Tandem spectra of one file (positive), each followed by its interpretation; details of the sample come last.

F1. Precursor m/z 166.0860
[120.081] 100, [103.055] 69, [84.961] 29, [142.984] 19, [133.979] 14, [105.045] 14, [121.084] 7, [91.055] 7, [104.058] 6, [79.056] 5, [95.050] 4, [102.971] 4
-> The ion is C9H12NO2+. This scan alone may not settle the call. Retention 68 s.

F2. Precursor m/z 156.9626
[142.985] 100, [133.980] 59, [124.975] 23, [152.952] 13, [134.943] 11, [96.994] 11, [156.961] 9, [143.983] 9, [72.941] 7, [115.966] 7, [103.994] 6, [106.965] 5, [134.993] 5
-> Reads as inorganic or metal-containing ion. Confidence 0.80. Retention 76 s.

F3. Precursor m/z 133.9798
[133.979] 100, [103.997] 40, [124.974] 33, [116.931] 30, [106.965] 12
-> Reads as inorganic or metal-containing ion. This scan alone may not settle the call. Confidence 0.78. Retention 79 s.

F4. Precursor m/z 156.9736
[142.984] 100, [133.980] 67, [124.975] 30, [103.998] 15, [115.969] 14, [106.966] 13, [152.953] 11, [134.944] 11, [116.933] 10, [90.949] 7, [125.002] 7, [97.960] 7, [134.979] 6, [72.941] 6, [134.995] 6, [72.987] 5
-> Reads as inorganic or metal-containing ion. Confidence 0.80. Retention 101 s.

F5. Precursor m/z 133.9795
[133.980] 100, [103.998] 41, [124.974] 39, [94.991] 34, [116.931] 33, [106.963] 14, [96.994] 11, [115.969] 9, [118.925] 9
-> Reads as inorganic or metal-containing ion. Confidence 0.80. Retention 110 s.

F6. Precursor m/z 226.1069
[126.055] 100 <C6H8NO2+>, [226.107] 55 <precursor>, [127.039] 31 <C6H7O3+ (loss of C5H9NO)>, [184.969] 16, [174.984] 13, [208.096] 11 <C11H14NO3+ (loss of H2O)>, [138.963] 9, [156.973] 8, [152.071] 7 <C8H10NO2+ (loss of C3H6O2)>, [164.071] 7 <C9H10NO2+ (loss of C2H6O2)>, [180.068] 6, [127.059] 6, [134.060] 5 <C8H8NO+ (loss of C3H8O3)>, [124.040] 5, [136.077] 4 <C8H10NO+ (loss of C3H6O3)>
-> Ion C11H16NO4+, likely [M+H]+ of C11H15NO4; structure open. Confidence 0.88. Retention 166 s.
Candidates for C11H15NO4 [M+H]+, with the chance of each: 5-(3-hydroxy-2-methyl-4-oxo-1-pyridinyl)pentanoic acid, Cc1c(O)c(=O)ccn1CCCCC(=O)O: 21%; other: 79%

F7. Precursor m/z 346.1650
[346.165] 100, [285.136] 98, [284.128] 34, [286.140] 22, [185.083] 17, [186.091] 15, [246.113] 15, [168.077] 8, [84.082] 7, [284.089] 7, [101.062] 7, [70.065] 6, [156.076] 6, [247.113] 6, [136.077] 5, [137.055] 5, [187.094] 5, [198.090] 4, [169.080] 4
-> Small ions: 168.077 C7H10N3O2+, 70.065 C4H8N+. Formula: undetermined. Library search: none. Retention 173 s.

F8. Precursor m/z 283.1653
[283.165] 100 <precursor>, [183.113] 56 <C9H15N2O2+>, [83.062] 16, [101.061] 9 <C5H9O2+>, [165.100] 6, [281.152] 5, [84.083] 5, [181.097] 5 <C9H13N2O2+>, [184.117] 4, [159.092] 4, [223.090] 3, [135.091] 3 <C8H11N2+>, [110.074] 3, [136.076] 3 <C8H10NO+>, [86.095] 3, [94.066] 3 <C6H8N+>, [175.117] 3, [70.067] 3, [120.080] 2 <C8H10N+>, [182.094] 2, [138.091] 2 <C8H12NO+>, [125.073] 2
-> Best ion formula, uncertain: C14H23N2O4+. Another ion of the same compound would help confirm this. Confidence 0.78. Retention 173 s.

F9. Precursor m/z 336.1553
[258.122] 100, [276.133] 94 <C14H18N3O3+ (loss of C2H4O2)>, [246.123] 79 <C13H16N3O2+ (loss of C3H6O3)>, [300.134] 39 <C16H18N3O3+ (loss of 2 H2O)>, [272.133] 27, [318.144] 23 <C16H20N3O4+ (loss of H2O)>, [259.127] 18, [212.120] 17 <C15H16O+•>, [247.129] 16, [230.131] 15 <C15H18O2+•>, [254.129] 15 <C15H16N3O+ (loss of CH6O4)>, [220.105] 15, [306.151] 14, [110.072] 14 <C5H8N3+>, [120.080] 13 <C8H10N+>, [260.141] 11, [248.139] 11 <C13H18N3O2+ (loss of C3H4O3)>, [240.111] 11 <C11H16N2O4+•>, [130.088] 11, [288.135] 10 <C15H18N3O3+ (loss of CH4O2)>, [219.109] 10, [234.123] 9 <C12H16N3O2+>
-> Ion C16H22N3O5+, likely [M+H]+ of C16H21N3O5; structure open. Confidence 0.84. Retention 176 s.

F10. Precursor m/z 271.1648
[271.165] 100 <precursor>, [136.076] 18 <C8H10NO+>, [154.086] 11 <C8H12NO2+>, [171.113] 8 <C8H15N2O2+>, [226.045] 8, [94.066] 8 <C6H8N+>, [144.102] 6 <C7H14NO2+>, [126.091] 5 <C7H12NO+>, [108.081] 5 <C7H10N+>, [253.155] 4 <C13H21N2O3+ (loss of H2O)>, [101.060] 4 <C5H9O2+>, [98.097] 3 <C6H12N+>, [152.070] 3 <C8H10NO2+>, [162.055] 3, [100.076] 2 <C5H10NO+>, [82.066] 2 <C5H8N+>, [172.075] 2 <C11H10NO+ (loss of C2H13NO3)>, [83.051] 1, [138.091] 1 <C8H12NO+>, [81.035] 1, [153.102] 1 <C8H13N2O+>, [137.077] 1
-> Ion C13H23N2O4+, likely [M+H]+ of C13H22N2O4; structure open. Confidence 0.78. Retention 183 s.
Candidates for C13H22N2O4 [M+H]+, with the chance of each: O=C(O)CCCCN=CCC=NCCCCC(=O)O (in silico): 10%; other: 90%

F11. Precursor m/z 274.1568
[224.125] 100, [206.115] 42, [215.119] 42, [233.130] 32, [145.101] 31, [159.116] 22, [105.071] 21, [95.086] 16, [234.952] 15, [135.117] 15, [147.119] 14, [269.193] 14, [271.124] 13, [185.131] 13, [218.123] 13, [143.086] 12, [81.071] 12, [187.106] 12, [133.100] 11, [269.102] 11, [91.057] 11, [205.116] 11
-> Small ions: 145.101 C11H13+, 135.117 C10H15+, 95.086 C7H11+. Formula: undetermined. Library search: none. Retention 305 s.

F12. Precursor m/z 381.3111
[363.300] 100 <C22H39N2O2+ (loss of H2O)>, [346.275] 84 <C22H36NO2+ (loss of H2O + NH3)>, [151.076] 72 <C9H11O2+>, [163.075] 60 <C10H11O2+>, [275.201] 40, [292.225] 38, [135.081] 29 <C9H11O+>, [364.306] 22, [247.206] 18 <C17H27O+>, [347.277] 17, [257.190] 13, [159.114] 13, [175.113] 13 <C12H15O+>, [165.090] 12 <C10H13O2+>, [147.080] 11 <C10H11O+>, [381.311] 11 <precursor>, [177.091] 11 <C11H13O2+>, [163.113] 9 <C11H15O+>, [149.096] 9 <C10H13O+>, [229.194] 9, [121.103] 9, [123.079] 8
-> Best ion formula, uncertain: C22H41N2O3+. Confidence 0.55. Retention 326 s.

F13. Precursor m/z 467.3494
[467.349] 100 <precursor>, [149.095] 10 <C10H13O+>, [201.162] 5, [362.241] 5, [173.135] 5, [133.099] 5, [121.101] 5 <C9H13+>, [464.311] 4
-> Best ion formula, uncertain: C29H48NaO3+. Confidence 0.72. Retention 454 s.

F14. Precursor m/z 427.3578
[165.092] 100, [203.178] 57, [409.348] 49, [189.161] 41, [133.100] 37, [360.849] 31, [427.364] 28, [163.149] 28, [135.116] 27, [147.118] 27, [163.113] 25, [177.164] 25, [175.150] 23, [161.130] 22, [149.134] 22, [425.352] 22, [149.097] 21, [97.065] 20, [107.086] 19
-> Best ion formula, uncertain: C29H47O2+. Retention 501 s.

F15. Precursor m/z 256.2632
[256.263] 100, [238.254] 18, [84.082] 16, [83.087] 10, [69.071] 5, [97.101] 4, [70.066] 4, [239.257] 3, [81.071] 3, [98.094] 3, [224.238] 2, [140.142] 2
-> Best ion formula, uncertain: C16H34NO+. The call may need more than this one scan. Retention 512 s.

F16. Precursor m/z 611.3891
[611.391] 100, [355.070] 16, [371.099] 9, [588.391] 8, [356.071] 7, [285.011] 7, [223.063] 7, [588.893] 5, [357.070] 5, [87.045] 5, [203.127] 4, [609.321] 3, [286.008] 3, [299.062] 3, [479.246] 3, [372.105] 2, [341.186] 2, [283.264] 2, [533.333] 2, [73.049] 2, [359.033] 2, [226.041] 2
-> Reads as siloxane background ion. Confidence 0.95. Retention 516 s.

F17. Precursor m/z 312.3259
[312.326] 100 <precursor>, [88.076] 12 <C4H10NO+>, [310.313] 4, [270.290] 2
-> Ion C20H42NO+, likely [M+H]+ of C20H41NO; structure open. Confidence 0.71. Retention 517 s.
Candidates for C20H41NO [M+H]+, with the chance of each: 4-hexadecylmorpholine, CCCCCCCCCCCCCCCCN1CCOCC1: 11%; other: 89%

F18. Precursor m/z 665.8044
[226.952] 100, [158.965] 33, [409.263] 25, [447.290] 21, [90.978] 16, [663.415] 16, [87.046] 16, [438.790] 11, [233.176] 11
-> Reads as inorganic or metal-containing ion. This scan alone may not settle the call. Confidence 0.78. Retention 666 s.

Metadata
Sample origin: Mus musculus
Mass spectrometer: maXis
Study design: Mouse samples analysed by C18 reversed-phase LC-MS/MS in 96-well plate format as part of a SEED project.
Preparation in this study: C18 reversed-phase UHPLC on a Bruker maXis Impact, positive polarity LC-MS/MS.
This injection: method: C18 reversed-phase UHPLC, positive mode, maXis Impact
Project: SEED - select analysis files
Accession: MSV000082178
